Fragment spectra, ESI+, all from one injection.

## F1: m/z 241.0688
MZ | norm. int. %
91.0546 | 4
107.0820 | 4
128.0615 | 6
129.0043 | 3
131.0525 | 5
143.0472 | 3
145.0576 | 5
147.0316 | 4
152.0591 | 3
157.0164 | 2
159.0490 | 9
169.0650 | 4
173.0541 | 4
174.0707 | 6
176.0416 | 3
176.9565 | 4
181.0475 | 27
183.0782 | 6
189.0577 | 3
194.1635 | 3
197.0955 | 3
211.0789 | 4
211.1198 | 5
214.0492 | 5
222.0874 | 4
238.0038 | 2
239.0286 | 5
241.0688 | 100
Ion formula probably C9H14NaO6+. A better scan would help confirm this. Elutes at 2.4 min.

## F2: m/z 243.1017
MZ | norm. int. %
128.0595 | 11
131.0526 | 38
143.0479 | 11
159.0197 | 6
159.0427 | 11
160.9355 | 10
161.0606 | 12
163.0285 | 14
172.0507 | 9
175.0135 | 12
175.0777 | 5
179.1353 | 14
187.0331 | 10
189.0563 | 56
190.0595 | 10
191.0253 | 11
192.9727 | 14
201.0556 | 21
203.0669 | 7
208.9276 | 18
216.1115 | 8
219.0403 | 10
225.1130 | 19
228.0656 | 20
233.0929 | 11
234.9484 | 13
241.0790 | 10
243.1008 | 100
Composition C15H15O3+; not identified further. Elutes at 2.7 min.

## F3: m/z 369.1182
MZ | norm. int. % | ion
109.0288 | 13 | C6H5O2+
133.0275 | 12 | C8H5O2+
147.0441 | 11 | C9H7O2+
151.1192 | 9 | 
167.0982 | 8 | 
172.0487 | 7 | 
175.0381 | 42 | C10H7O3+
177.0596 | 9 | 
189.1025 | 10 | 
203.0556 | 7 | C8H11O6+
207.0665 | 100 | C11H11O4+
208.0679 | 14 | 
213.0439 | 7 | 
218.0533 | 8 | 
234.2453 | 10 | 
235.0159 | 8 | 
263.0906 | 9 | C14H15O5+
289.0752 | 7 | 
323.1138 | 7 | C16H19O7+
326.0685 | 15 | 
334.0811 | 8 | 
349.1249 | 10 | 
351.1064 | 41 | C17H19O8+
351.1393 | 8 | 
352.1178 | 11 | 
356.0606 | 8 | 
367.1524 | 8 | 
369.1148 | 18 | precursor
C17H21O9+; most likely C17H20O9 as [M+H]+. No structure assigned. Estimated probability 0.74. Elutes at 2.6 min.

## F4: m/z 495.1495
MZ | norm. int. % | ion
85.0276 | 6 | C4H5O2+
127.0393 | 7 | C6H7O3+
135.1151 | 5 | 
145.0532 | 4 | 
147.0432 | 19 | C9H7O2+
150.0950 | 4 | 
154.9963 | 4 | 
171.0678 | 4 | 
175.0413 | 38 | 
179.0298 | 5 | 
181.0485 | 19 | C9H9O4+
207.0655 | 100 | C11H11O4+
208.0679 | 19 | 
234.9660 | 5 | 
237.0441 | 4 | 
316.0988 | 4 | 
333.0745 | 5 | C20H13O5+
351.1171 | 7 | 
369.1212 | 7 | C17H21O9+
374.0882 | 4 | 
401.1373 | 4 | 
427.0389 | 4 | 
446.6639 | 4 | 
451.1905 | 6 | 
457.7132 | 4 | 
466.7070 | 4 | 
493.1692 | 5 | 
493.2628 | 4 | 
Ion formula probably C23H27O12+. Estimated probability 0.65. Elutes at 2.6 min.
Ranked candidates for C23H26O12 [M+H]+: 9% Peruvianoside II, COc1cc(C2CC(=O)c3c(cc(O)cc3OC3OC(CO)C(O)C(O)C3O)O2)cc(OC)c1O; 4% COc1cc(C(=O)C(=Cc2c(O)cc(O)cc2O)C2OC(CO)C(O)C(O)C2O)cc(OC)c1O; 3% COc1cc(C2CC(=O)c3c(O)cc(OC4OC(CO)C(O)C(O)C4O)cc3O2)cc(OC)c1O; 84% not listed

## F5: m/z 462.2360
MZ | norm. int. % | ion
87.0422 | 8 | 
93.0721 | 8 | 
136.0746 | 49 | 
151.0405 | 13 | C8H7O3+
180.0307 | 8 | 
190.1225 | 11 | C12H16NO+
193.0753 | 8 | C13H9N2+
193.1027 | 10 | C15H13+
221.0970 | 9 | C16H13O+
233.1354 | 8 | 
259.0929 | 8 | C10H15N2O6+
261.1598 | 11 | C15H21N2O2+
272.9474 | 8 | 
281.1053 | 8 | 
289.1561 | 9 | C16H21N2O3+
292.1197 | 13 | C15H18NO5+
299.1674 | 11 | C19H23O3+
303.0970 | 8 | C15H15N2O5+
331.1104 | 8 | 
363.1772 | 11 | 
391.1946 | 10 | 
400.1219 | 12 | 
430.1166 | 14 | 
434.2552 | 10 | 
445.1127 | 10 | 
449.6597 | 8 | 
460.1688 | 10 | 
462.2361 | 100 | precursor
C22H32N5O6+; most likely C22H31N5O6 as [M+H]+. No structure assigned. Class: Carboxylic acids and derivatives. A better scan would help confirm this. Estimated probability 0.93. Elutes at 2.6 min.

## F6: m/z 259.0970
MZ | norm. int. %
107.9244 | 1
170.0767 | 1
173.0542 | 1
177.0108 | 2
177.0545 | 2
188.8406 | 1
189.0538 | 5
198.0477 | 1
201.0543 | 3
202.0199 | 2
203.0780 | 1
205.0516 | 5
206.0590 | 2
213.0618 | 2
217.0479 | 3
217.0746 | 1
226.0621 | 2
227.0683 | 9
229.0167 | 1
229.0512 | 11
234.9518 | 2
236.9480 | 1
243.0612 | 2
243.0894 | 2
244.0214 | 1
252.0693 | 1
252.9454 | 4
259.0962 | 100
Composition C15H15O4+; not identified further. Elutes at 2.7 min.

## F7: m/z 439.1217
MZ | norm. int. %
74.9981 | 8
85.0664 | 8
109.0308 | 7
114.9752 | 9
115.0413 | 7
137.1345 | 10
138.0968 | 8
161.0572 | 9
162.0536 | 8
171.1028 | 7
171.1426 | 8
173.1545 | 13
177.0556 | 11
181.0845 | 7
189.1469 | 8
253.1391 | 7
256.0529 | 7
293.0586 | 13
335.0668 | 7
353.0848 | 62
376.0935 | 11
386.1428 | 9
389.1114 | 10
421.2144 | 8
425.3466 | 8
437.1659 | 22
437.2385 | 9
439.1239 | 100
Composition C18H24NaO11+; not identified further. A better scan would help confirm this. Elutes at 2.3 min.

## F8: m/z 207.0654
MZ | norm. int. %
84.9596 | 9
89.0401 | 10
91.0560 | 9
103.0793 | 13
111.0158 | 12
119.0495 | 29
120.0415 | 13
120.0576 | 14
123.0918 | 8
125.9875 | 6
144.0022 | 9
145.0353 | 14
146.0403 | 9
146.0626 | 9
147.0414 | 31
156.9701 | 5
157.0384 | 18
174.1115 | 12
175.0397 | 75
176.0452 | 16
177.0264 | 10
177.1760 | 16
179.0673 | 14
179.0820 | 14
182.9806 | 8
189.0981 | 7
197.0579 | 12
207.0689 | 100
Precursor loses CH4O to 175.0397. Elutes at 2.6 min.

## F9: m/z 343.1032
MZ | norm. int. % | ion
81.0327 | 4 | C5H5O+
97.0240 | 3 | 
123.0061 | 2 | 
137.0246 | 3 | 
151.0392 | 2 | 
153.0573 | 4 | 
155.0692 | 7 | C8H11O3+
163.0775 | 5 | 
174.9081 | 2 | 
180.9723 | 2 | 
181.0492 | 100 | C9H9O4+
182.0530 | 10 | 
183.1004 | 2 | 
189.0861 | 2 | 
199.0627 | 9 | 
201.1039 | 2 | 
207.0695 | 4 | 
254.0095 | 2 | 
273.1141 | 2 | 
275.1238 | 2 | 
287.0297 | 2 | 
320.0740 | 3 | 
325.0920 | 13 | C15H17O8+
326.0987 | 3 | 
330.0896 | 2 | 
334.0674 | 8 | 
339.0380 | 2 | 
343.1019 | 17 | precursor
Ion formula probably C15H19O9+. A better scan would help confirm this. Estimated probability 0.79. Elutes at 2.3 min.

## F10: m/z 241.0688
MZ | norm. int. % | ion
83.0070 | 1 | 
85.0283 | 1 | C4H5O2+
105.0737 | 1 | 
117.0544 | 1 | C5H9O3+
121.0278 | 3 | C7H5O2+
128.0595 | 1 | 
131.0500 | 2 | C9H7O+
132.0251 | 1 | 
155.0807 | 1 | 
159.0650 | 4 | C7H11O4+
170.0247 | 1 | 
173.0127 | 1 | 
178.0251 | 1 | 
181.0476 | 16 | C7H10NaO4+
182.0534 | 1 | 
186.2352 | 1 | 
189.0532 | 5 | 
199.0588 | 1 | C7H12NaO5+
207.0201 | 1 | 
209.0155 | 2 | 
215.0151 | 1 | 
219.0223 | 1 | 
220.0320 | 1 | 
227.0182 | 1 | 
227.0327 | 1 | 
228.0896 | 1 | 
229.0376 | 14 | 
241.0679 | 100 | precursor
[M+Na]+ of C9H14O6; best candidate, uncertain: triacetin, CC(=O)OCC(COC(C)=O)OC(C)=O. Estimated probability 0.57. Elutes at 2.4 min.
Ranked candidates for C9H14O6 [M+Na]+: 57% triacetin, CC(=O)OCC(COC(C)=O)OC(C)=O; 43% not listed

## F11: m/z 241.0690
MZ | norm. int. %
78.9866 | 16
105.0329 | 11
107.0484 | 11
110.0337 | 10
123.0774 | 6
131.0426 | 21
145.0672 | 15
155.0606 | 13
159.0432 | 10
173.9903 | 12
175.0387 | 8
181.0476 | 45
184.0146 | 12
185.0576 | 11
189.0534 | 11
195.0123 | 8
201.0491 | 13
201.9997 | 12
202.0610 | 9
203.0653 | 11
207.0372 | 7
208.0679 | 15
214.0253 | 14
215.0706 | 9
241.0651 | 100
Precursor loses C2H4O2 to 181.0476. By mass alone: 110.0337 C4H4N3O+. Elutes at 2.5 min.

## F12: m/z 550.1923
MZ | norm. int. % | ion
78.0352 | 8 | C5H4N+
119.0498 | 7 | C8H7O+
138.0860 | 7 | 
145.1038 | 7 | 
147.0387 | 13 | 
173.1232 | 7 | 
175.0394 | 27 | C10H7O3+
177.0509 | 22 | 
205.0492 | 44 | C11H9O4+
206.0556 | 14 | 
207.0654 | 100 | C11H11O4+
208.0676 | 16 | 
219.0166 | 9 | 
255.0737 | 7 | 
293.1373 | 10 | C16H21O5+
297.1106 | 7 | C18H17O4+
314.0779 | 9 | 
343.0799 | 11 | C18H15O7+
344.0938 | 7 | 
352.0950 | 23 | 
353.1055 | 11 | 
356.0319 | 9 | 
427.1113 | 7 | 
459.1512 | 7 | C20H27O12+
503.5802 | 7 | 
518.1248 | 7 | 
524.1725 | 8 | 
550.1921 | 8 | precursor
Ion formula probably C26H32NO12+. Estimated probability 0.61. Elutes at 2.7 min.

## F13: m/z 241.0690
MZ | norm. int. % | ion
83.0101 | 2 | C2H4NaO2+
108.0555 | 1 | 
116.9325 | 1 | 
116.9837 | 1 | 
131.0498 | 1 | C9H7O+
135.0798 | 1 | 
135.1216 | 1 | 
139.0813 | 1 | 
143.0052 | 1 | 
148.0460 | 1 | 
155.0885 | 1 | 
159.0660 | 3 | C7H11O4+
160.0710 | 1 | 
179.1133 | 1 | 
180.9542 | 1 | 
181.0497 | 18 | C9H9O4+
182.0510 | 2 | 
187.0451 | 1 | 
189.0599 | 3 | 
197.0179 | 1 | 
199.9313 | 1 | 
201.9864 | 1 | 
202.0065 | 1 | 
208.0591 | 1 | 
213.0130 | 1 | 
222.0724 | 1 | 
228.0760 | 1 | 
241.0685 | 100 | precursor
[M+Na]+ of C9H14O6; best candidate, uncertain: triacetin, CC(=O)OCC(COC(C)=O)OC(C)=O. Estimated probability 0.57. Elutes at 2.4 min.
Ranked candidates for C9H14O6 [M+Na]+: 57% triacetin, CC(=O)OCC(COC(C)=O)OC(C)=O; 8% dimethyl 3-acetyloxypentanedioate, COC(=O)CC(CC(=O)OC)OC(C)=O; 35% not listed

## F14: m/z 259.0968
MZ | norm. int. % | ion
171.0442 | 1 | C11H7O2+
175.0762 | 1 | C11H11O2+
180.1248 | 1 | 
189.0541 | 6 | C11H9O3+
200.0684 | 1 | 
201.0588 | 4 | 
202.0279 | 1 | 
202.0556 | 1 | 
203.0311 | 1 | 
205.0497 | 6 | C11H9O4+
213.0539 | 2 | C13H9O3+
215.1052 | 1 | C14H15O2+
215.1808 | 1 | 
217.0502 | 4 | C12H9O4+
227.0697 | 7 | C14H11O3+
228.0770 | 2 | 
229.0470 | 11 | 
231.0637 | 2 | C13H11O4+
237.0725 | 1 | 
241.0815 | 1 | 
243.0699 | 1 | 
244.0687 | 4 | 
245.0848 | 1 | 
250.8315 | 1 | 
252.9546 | 2 | 
253.9501 | 1 | 
254.9610 | 1 | 
259.0972 | 100 | precursor
Composition C15H15O4+; not identified further. A better scan would help confirm this. Estimated probability 0.96. Elutes at 2.7 min.

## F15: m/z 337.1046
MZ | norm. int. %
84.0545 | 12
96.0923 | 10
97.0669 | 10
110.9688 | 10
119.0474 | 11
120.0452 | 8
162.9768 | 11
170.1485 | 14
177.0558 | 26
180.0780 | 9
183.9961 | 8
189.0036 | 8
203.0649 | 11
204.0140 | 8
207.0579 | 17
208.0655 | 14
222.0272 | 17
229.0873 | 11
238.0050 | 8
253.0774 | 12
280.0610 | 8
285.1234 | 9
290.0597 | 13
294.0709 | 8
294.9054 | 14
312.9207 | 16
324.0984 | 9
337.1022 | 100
By mass alone: 84.0545 C3H6N3+. Elutes at 2.7 min.

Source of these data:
Species: Citrus sinensis
MS platform: maXis 4G
Preparation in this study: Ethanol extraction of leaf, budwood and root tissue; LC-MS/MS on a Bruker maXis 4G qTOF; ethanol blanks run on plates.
Material: Roots
Setting: orchard grove
Extract: ethanol
Strain: Temple scion
Genotype: rootstock Cleopatra Mandarin
Disease rating: 3
Title: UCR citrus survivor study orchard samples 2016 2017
